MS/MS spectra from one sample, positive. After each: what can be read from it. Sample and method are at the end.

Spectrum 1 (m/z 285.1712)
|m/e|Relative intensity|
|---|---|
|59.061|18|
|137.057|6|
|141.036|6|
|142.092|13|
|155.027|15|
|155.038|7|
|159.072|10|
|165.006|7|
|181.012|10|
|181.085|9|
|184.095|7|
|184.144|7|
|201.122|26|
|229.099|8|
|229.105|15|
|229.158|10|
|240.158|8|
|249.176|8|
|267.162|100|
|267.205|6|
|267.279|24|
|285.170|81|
Ion formula probably C15H25O5+. May be an in-source fragment. Retention time: 1.5 min.

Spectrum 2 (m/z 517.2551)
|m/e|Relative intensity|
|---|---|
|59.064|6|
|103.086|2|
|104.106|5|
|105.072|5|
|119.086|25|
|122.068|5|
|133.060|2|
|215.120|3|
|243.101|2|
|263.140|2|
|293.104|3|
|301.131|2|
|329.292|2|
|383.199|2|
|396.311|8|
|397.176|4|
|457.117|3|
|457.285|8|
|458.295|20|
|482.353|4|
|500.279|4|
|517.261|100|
Fragments with one fitting formula: 119.086 C9H11+, 104.106 C5H14NO+, 103.086 C4H11N2O+. Retention time: 1.9 min.

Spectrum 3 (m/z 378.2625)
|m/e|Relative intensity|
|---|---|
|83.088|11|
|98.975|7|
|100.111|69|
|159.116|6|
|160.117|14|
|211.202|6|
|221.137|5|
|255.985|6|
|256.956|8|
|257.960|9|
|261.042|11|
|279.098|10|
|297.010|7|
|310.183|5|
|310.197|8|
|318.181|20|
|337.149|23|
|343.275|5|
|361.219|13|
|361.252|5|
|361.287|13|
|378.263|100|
Fragments with one fitting formula: 100.111 C6H14N+. Retention time: 1.6 min.

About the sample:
Run details: method: positive mode QTOF lipidomics; run type: pooled QC
Data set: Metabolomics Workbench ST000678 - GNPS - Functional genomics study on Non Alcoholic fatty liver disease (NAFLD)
